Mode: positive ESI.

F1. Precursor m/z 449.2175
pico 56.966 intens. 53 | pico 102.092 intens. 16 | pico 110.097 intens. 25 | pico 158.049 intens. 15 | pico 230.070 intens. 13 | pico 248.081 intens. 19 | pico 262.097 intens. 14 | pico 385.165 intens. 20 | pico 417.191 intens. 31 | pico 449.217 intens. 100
Precursor loses CH4O to 417.191. By mass alone: 110.097 C7H12N+, 102.092 C5H12NO+. Energy setting: 27.5.

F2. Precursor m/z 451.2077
pico 85.029 intens. 5 <C4H5O2+> | pico 120.081 intens. 15 <C8H10N+> | pico 124.076 intens. 8 <C7H10NO+> | pico 134.060 intens. 6 <C8H8NO+> | pico 146.060 intens. 5 <C9H8NO+> | pico 148.076 intens. 12 <C9H10NO+> | pico 164.071 intens. 63 <C9H10NO2+> | pico 243.149 intens. 8 <C15H19N2O+> | pico 271.144 intens. 25 <C16H19N2O2+> | pico 289.155 intens. 100 <C16H21N2O3+>
Best ion formula, uncertain: C22H31N2O8+. Energy setting: 27.5.

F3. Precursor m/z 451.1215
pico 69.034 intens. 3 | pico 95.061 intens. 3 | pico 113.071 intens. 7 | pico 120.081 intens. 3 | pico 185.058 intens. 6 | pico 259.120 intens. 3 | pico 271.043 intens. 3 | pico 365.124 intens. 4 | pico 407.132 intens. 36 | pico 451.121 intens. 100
Precursor loses CO2 to 407.132. By mass alone: 120.081 C8H10N+, 113.071 C5H9N2O+. Energy setting: 27.5.

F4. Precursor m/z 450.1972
pico 57.034 intens. 50 <C3H5O+> | pico 69.034 intens. 55 <C4H5O+> | pico 73.029 intens. 91 <C3H5O2+> | pico 85.029 intens. 100 <C4H5O2+> | pico 97.029 intens. 81 <C5H5O2+> | pico 115.039 intens. 65 <C5H7O3+> | pico 121.065 intens. 71 <C8H9O+> | pico 133.050 intens. 31 <C5H9O4+> | pico 145.050 intens. 35 <C6H9O4+> | pico 187.076 intens. 32 <C12H11O2+>
[M+NH4]+ of C19H28O11; a weak lead is OCC1OC(OCCc2ccc(O)cc2)C(OC2OCC(O)C(O)C2O)C(O)C1O or something close to it. Likely class: Organooxygen compounds. Energy setting: 27.5.
Candidates for C19H28O11 [M+NH4]+, with the chance of each: OCC1OC(OCCc2ccc(O)cc2)C(OC2OCC(O)C(O)C2O)C(O)C1O, p=0.29; OCCc1ccc(OC2OC(COC3OCC(O)C(O)C3O)C(O)C(O)C2O)cc1, p=0.09; Oc1ccc(CCOC2OC(COC3OCC(O)C(O)C3O)C(O)C(O)C2O)cc1, p=0.08; Darendoside A, OCC1OC(OCCc2ccc(O)cc2)C(OC2OCC(O)(CO)C2O)C(O)C1O, p=0.03; none of these, p=0.51

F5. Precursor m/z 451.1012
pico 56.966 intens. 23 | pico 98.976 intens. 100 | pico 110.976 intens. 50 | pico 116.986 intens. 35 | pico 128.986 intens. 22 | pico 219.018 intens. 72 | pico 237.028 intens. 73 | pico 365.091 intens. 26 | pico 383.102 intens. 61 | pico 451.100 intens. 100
Likely calcium adduct ion: CaC15H25NO12+. Energy setting: 27.5.

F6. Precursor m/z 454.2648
pico 84.081 intens. 12 <C5H10N+> | pico 85.029 intens. 12 <C4H5O2+> | pico 97.065 intens. 20 <C6H9O+> | pico 98.097 intens. 12 <C6H12N+> | pico 116.107 intens. 46 <C6H14NO+> | pico 125.060 intens. 16 <C7H9O2+> | pico 128.107 intens. 9 <C7H14NO+> | pico 188.128 intens. 20 <C9H18NO3+> | pico 422.239 intens. 26 <C19H36NO9+> | pico 454.265 intens. 100 <C20H40NO10+ precursor>
Best ion formula, uncertain: C20H40NO10+. Energy setting: 27.5.
Candidates for C20H39NO10 [M+H]+, with the chance of each: CCCCOC1OC(CO)C(OC2OC(CO)C(OCCCN)C(O)C2C)C(O)C1O, p=0.14; none of these, p=0.86

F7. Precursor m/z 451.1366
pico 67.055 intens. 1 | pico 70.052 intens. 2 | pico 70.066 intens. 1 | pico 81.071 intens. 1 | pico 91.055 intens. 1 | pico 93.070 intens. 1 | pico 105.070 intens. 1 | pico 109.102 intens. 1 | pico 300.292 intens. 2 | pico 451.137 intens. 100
By mass alone: 105.070 C8H9+, 93.070 C7H9+, 91.055 C7H7+. Energy setting: 27.5.

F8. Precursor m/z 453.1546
pico 185.060 intens. 6 <C12H9O2+> | pico 293.045 intens. 8 <C17H9O5+> | pico 293.081 intens. 4 | pico 303.065 intens. 9 <C19H11O4+> | pico 333.112 intens. 9 <C21H17O4+> | pico 337.071 intens. 31 <C19H13O6+> | pico 347.092 intens. 9 <C21H15O5+> | pico 361.106 intens. 5 | pico 362.115 intens. 5 | pico 393.133 intens. 100 <C23H21O6+>
Ion C25H25O8+, likely [M+H]+ of C25H24O8; structure open. Energy setting: 27.5.
Candidates for C25H24O8 [M+H]+, with the chance of each: COc1cc2c(cc1OC)-c1c(oc3c4c(ccc3c1=O)OC(C(C)(C)OC(C)=O)C4)CO2 (in silico), p=0.13; C=C(C)C1Cc2c(ccc3c2OC2COc4cc(OC)c(OC)cc4C2(OC(C)=O)C3=O)O1, p=0.10; C=C(COC(C)=O)C1Cc2c(ccc3c2OC2COc4cc(OC)c(OC)cc4C2C3=O)O1, p=0.03; none of these, p=0.74

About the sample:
Source given for the study: Amorpha fruticosa
Instrument: Q Exactive
Study: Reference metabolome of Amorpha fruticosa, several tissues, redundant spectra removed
